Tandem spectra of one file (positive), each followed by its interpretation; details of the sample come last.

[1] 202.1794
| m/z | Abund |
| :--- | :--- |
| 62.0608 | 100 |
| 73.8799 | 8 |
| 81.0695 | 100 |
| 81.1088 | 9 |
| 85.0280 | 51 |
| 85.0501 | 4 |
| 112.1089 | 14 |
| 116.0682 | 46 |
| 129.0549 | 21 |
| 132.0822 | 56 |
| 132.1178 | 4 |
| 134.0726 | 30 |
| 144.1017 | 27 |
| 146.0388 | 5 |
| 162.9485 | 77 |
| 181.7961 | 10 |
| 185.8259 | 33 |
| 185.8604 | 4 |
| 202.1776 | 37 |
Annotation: C11H24NO2+; most likely C11H23NO2 as [M+H]+. No structure assigned. Retention time: 2.4 min.

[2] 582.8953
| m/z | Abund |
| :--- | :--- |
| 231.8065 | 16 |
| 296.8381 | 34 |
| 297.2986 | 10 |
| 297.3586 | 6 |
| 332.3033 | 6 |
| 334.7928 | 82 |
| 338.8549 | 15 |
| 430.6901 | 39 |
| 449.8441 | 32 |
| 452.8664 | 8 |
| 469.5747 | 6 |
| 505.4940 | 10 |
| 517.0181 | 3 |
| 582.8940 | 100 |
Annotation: Likely inorganic or metal-containing ion. Retention time: 2.4 min.

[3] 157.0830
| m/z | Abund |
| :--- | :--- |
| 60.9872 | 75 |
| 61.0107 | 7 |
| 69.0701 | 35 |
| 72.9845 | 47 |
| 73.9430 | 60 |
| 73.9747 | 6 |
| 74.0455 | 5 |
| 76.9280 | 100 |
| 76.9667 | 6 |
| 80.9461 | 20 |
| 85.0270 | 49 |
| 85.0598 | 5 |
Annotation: Likely inorganic or metal-containing ion. A better scan would help confirm this. Retention time: 2.4 min.

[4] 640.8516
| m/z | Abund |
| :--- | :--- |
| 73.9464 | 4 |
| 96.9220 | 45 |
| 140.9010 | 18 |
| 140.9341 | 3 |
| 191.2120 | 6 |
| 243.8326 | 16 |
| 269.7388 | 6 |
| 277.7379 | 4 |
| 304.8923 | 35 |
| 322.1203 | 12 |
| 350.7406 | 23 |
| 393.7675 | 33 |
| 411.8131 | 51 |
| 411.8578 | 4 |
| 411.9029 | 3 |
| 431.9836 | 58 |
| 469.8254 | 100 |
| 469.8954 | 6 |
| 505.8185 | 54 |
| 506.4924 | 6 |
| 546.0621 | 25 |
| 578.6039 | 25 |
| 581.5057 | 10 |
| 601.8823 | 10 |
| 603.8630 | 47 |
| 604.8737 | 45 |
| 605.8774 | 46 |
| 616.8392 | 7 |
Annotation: Likely inorganic or metal-containing ion. Retention time: 2.4 min.

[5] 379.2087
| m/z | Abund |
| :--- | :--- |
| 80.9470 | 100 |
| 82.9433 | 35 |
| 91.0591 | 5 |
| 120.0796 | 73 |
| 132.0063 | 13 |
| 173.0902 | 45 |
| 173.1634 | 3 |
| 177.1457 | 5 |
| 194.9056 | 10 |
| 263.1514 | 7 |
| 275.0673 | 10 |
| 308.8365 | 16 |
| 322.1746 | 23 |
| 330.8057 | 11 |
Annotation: Ion formula probably C17H27N6O4+. A better scan would help confirm this. Much of the strong signal is not assigned to this ion. Retention time: 2.4 min.

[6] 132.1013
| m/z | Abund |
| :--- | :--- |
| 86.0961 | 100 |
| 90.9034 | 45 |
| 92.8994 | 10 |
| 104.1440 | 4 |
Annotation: Tentatively Leucine, CC(C)CC(N)C(=O)O or a related isomer (C6H13NO2, [M+H]+). Retention time: 2.4 min.
Structure candidates for C6H13NO2 [M+H]+, most likely first: Leucine, CC(C)CC(N)C(=O)O, p=55%; Isoleucine, CCC(C)C(N)C(=O)O, p=10%; something else, p=35%
Fragment ions: 86.0961 C5H12N+ (CH2O2 lost)

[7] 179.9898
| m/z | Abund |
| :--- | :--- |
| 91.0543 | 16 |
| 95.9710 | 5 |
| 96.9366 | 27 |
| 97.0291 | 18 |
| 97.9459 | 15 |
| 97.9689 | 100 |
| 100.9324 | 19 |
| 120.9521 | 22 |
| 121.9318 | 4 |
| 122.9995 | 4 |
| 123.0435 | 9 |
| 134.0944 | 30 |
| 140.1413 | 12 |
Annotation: Likely inorganic or metal-containing ion. A better scan would help confirm this. Retention time: 2.4 min.

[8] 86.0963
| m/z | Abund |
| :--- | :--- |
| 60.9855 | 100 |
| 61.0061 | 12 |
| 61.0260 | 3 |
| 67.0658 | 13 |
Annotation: Ion formula probably C5H12N+. Much of the strong signal is not assigned to this ion. Retention time: 2.5 min.

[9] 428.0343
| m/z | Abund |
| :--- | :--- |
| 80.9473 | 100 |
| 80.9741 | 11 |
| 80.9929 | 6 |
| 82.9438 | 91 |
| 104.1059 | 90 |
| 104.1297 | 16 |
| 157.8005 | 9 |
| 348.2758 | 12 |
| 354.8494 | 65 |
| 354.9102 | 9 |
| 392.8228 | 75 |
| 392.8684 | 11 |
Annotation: Likely inorganic or metal-containing ion. Retention time: 2.5 min.

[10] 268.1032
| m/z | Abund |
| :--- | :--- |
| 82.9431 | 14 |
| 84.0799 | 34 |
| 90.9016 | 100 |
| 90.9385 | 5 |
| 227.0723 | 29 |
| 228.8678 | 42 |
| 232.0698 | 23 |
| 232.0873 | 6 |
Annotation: Ion formula probably C10H14N5O4+. A better scan would help confirm this. Much of the strong signal is not assigned to this ion. Retention time: 2.5 min.

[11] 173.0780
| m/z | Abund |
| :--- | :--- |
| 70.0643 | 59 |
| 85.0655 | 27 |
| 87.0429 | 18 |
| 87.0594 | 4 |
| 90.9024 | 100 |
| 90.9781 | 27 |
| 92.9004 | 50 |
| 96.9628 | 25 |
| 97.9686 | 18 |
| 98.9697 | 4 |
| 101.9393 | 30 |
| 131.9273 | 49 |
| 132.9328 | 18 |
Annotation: Likely inorganic or metal-containing ion. Retention time: 2.5 min.

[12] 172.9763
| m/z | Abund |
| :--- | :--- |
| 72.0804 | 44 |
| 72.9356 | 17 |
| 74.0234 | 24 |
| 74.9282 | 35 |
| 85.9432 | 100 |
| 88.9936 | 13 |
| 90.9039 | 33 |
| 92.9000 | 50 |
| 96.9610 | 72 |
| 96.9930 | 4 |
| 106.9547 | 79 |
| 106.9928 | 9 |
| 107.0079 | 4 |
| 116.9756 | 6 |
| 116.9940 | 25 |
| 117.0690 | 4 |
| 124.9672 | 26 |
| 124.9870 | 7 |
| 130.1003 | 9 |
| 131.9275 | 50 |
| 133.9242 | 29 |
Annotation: Likely inorganic or metal-containing ion. Retention time: 2.5 min.

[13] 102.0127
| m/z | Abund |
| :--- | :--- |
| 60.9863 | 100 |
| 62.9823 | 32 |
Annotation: Likely inorganic or metal-containing ion. A better scan would help confirm this. Retention time: 2.5 min.

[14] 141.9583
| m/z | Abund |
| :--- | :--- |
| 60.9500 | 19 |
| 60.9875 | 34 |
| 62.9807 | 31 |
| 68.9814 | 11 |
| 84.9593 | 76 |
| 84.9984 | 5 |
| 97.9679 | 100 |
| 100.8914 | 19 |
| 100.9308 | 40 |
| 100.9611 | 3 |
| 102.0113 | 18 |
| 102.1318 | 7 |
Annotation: Likely inorganic or metal-containing ion. Retention time: 2.6 min.

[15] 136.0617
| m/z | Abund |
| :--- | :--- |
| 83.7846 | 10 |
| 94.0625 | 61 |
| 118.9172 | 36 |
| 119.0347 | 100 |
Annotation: The ion is C5H6N5+. Retention time: 2.6 min.
Fragment ions: 119.0347 C5H3N4+ (NH3 lost)

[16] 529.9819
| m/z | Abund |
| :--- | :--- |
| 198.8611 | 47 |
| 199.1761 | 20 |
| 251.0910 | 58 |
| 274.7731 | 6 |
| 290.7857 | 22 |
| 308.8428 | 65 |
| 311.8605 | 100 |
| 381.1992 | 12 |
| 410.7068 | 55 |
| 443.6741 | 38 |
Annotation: Likely inorganic or metal-containing ion. Retention time: 2.6 min.

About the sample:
Organism or sample type: Homo sapiens
Instrument: 6540 Q-TOF LC/MS
Preparation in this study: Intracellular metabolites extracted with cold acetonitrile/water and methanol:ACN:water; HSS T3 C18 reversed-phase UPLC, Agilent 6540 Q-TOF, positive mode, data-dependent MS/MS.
This injection: material: MAIT cells (CD161+ TCR Va7.2+), intracellular extract; time: 16 h; treatment: IL-12/IL-18 plus anti-CD3/CD28
Project: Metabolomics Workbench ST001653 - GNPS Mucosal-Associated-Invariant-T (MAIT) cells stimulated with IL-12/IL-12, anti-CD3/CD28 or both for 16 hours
